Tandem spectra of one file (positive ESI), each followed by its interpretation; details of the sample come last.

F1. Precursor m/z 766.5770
**BIG PEAKS, above 30% of base peak** 184.0152 [C7H7NO3P+], 625.5940 [C43H77O2+]
**MID-SIZE PEAKS, 5-30%** 526.3982
ID: Best ion formula, uncertain: C44H81NO7P+. A better scan would help confirm this. Retention 56.3 min.

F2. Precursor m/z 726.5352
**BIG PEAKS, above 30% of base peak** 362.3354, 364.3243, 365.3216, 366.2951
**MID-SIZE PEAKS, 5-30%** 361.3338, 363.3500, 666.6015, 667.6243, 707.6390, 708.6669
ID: Ion formula C41H75NO7P+; adduct and structure open. Likely class: Glycerophospholipids. What was isolated is the M+2 isotope of that ion. Retention 55.6 min.

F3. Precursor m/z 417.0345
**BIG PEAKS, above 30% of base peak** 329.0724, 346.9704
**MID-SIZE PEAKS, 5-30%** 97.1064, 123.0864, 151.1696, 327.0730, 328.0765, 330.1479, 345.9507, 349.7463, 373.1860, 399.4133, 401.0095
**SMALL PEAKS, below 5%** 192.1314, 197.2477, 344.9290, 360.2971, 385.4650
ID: Likely inorganic or metal-containing ion. A better scan would help confirm this. Retention 55.4 min.

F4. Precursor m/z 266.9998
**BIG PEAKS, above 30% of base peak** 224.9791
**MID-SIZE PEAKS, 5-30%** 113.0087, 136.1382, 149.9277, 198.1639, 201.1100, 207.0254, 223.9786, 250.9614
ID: Likely inorganic or metal-containing ion. Retention 55.4 min.

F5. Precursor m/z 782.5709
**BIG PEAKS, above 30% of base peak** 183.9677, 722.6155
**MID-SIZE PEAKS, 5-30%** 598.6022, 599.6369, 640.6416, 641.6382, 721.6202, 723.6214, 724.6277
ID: Best ion formula, uncertain: C44H81NO8P+. Much of the strong signal is not assigned to this ion. Retention 55.8 min.

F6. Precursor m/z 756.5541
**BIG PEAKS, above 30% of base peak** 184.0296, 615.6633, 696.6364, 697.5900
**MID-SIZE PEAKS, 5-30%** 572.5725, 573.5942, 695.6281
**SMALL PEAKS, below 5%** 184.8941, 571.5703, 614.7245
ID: Best ion formula, uncertain: C42H79NO8P+. Retention 54.9 min.

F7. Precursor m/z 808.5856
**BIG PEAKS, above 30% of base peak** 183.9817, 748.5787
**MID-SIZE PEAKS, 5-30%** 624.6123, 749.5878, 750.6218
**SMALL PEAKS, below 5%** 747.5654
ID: Best ion formula, uncertain: C46H83NO8P+. A better scan would help confirm this. Much of the strong signal is not assigned to this ion. Retention 56.0 min.

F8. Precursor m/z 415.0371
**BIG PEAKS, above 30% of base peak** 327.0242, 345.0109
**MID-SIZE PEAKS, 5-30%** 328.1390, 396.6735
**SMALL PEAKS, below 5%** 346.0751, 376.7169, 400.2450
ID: Likely inorganic or metal-containing ion. A better scan would help confirm this. Retention 55.3 min.

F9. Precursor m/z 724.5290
**BIG PEAKS, above 30% of base peak** 361.3753, 364.3211 [C23H42NO2+]
**MID-SIZE PEAKS, 5-30%** 706.6677
ID: Ion formula C41H75NO7P+; adduct and structure open. Likely class: Glycerophospholipids. A better scan would help confirm this. Retention 55.6 min.

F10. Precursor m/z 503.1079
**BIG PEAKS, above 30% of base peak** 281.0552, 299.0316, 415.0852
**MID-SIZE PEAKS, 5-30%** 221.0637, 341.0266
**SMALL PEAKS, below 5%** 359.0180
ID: Likely siloxane background ion. A better scan would help confirm this. Retention 55.3 min.

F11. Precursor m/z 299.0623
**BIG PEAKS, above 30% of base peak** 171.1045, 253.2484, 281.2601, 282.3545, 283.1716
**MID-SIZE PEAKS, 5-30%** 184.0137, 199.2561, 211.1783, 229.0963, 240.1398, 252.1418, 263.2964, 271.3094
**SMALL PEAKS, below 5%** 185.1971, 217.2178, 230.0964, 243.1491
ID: Best ion formula, uncertain: C12H16N2O3PS+. A better scan would help confirm this. Much of the strong signal is not assigned to this ion. Retention 55.4 min.

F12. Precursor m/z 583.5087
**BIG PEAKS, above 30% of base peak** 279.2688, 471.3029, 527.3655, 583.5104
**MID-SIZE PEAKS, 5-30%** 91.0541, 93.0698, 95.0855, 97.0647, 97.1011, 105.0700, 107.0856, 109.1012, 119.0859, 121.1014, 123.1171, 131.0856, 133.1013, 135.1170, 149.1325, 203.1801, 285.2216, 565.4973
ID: Fragments with one fitting formula: 149.1325 C11H17+, 135.1170 C10H15+, 133.1013 C10H13+, 131.0856 C10H11+, 123.1171 C9H15+, 121.1014 C9H13+, 119.0859 C9H11+, 109.1012 C8H13+, 107.0856 C8H11+, 105.0700 C8H9+, 97.1011 C7H13+, 95.0855 C7H11+, 93.0698 C7H9+, 91.0541 C7H7+. No confident formula. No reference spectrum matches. Retention 55.7 min.

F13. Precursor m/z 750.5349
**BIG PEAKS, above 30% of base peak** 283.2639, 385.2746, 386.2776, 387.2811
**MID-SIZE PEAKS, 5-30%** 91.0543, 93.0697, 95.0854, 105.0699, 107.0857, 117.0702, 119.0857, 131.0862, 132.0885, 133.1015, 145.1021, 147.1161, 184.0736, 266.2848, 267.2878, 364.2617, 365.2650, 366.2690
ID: Fragments with one fitting formula: 145.1021 C11H13+, 133.1015 C10H13+, 131.0862 C10H11+, 119.0857 C9H11+, 117.0702 C9H9+, 107.0857 C8H11+, 105.0699 C8H9+, 95.0854 C7H11+, 93.0697 C7H9+, 91.0543 C7H7+. No confident formula. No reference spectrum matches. Retention 55.0 min.

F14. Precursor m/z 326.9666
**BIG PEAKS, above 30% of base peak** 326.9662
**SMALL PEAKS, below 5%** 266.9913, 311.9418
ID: Likely inorganic or metal-containing ion. A better scan would help confirm this. Retention 55.4 min.

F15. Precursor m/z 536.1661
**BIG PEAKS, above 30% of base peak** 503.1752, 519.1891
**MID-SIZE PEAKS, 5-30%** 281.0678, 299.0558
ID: Likely siloxane background ion. A better scan would help confirm this. Retention 55.3 min.

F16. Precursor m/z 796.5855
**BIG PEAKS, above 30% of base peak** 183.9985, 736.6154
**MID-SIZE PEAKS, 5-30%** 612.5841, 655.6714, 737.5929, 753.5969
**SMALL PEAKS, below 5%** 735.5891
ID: Best ion formula, uncertain: C45H83NO8P+. A better scan would help confirm this. Retention 55.9 min.

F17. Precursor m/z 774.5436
**BIG PEAKS, above 30% of base peak** 385.3370, 390.3171 [C28H40N+]
**MID-SIZE PEAKS, 5-30%** 633.5886, 756.6276
ID: Ion formula C45H77NO7P+; adduct and structure open. Likely class: Glycerophospholipids. A better scan would help confirm this. Retention 55.3 min.

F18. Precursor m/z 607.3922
**BIG PEAKS, above 30% of base peak** 495.2668 [C30H40O4P+]
**MID-SIZE PEAKS, 5-30%** 439.2042 [C26H32O4P+], 551.3302 [C34H48O4P+]
ID: C38H56O4P+; most likely C38H55O4P as [M+H]+. No structure assigned. Likely class: Organic phosphoric acids and derivatives. Retention 55.1 min.
Structure candidates for C38H55O4P [M+H]+, most likely first: CC(C)(C)c1ccc(OP(=O)(Oc2ccc(C(C)(C)C)cc2C(C)(C)C)Oc2ccc(C(C)(C)C)cc2C(C)(C)C)cc1 (in silico), p=0.16; (2-tert-butylphenyl) bis(2,4-ditert-butylphenyl) phosphate, CC(C)(C)c1ccc(OP(=O)(Oc2ccccc2C(C)(C)C)Oc2ccc(C(C)(C)C)cc2C(C)(C)C)c(C(C)(C)C)c1, p=0.04; not listed, p=0.80

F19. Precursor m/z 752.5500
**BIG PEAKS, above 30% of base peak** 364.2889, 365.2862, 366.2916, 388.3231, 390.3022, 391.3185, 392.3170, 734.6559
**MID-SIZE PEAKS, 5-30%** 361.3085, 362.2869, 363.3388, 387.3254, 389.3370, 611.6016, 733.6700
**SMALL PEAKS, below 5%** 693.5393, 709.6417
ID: Best ion formula, uncertain: C43H77NO7P+. Likely class: Glycerophospholipids. What was isolated is the M+2 isotope of that ion. Retention 56.0 min.

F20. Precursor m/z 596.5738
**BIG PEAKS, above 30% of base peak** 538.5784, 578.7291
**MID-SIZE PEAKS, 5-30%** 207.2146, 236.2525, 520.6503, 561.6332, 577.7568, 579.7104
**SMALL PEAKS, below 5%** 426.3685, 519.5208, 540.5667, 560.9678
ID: Likely inorganic or metal-containing ion. Retention 55.8 min.

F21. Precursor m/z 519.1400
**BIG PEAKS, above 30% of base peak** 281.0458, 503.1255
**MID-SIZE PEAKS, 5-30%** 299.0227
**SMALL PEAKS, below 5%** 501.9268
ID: Likely siloxane background ion. A better scan would help confirm this. Retention 55.4 min.

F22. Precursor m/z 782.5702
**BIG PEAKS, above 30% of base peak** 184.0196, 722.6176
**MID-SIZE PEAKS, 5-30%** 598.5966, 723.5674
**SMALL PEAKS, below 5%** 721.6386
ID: Ion formula C44H81NO8P+; adduct and structure open. Retention 54.7 min.

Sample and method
Organism: Homo sapiens
Instrument: LTQ Orbitrap Velos
Run details: method: lipidomics LC-MS/MS, positive mode, HSS T3, LTQ Orbitrap Velos; material: primary lung fibroblasts; time: 24 h; treatment: mock infection (no virus)
Title: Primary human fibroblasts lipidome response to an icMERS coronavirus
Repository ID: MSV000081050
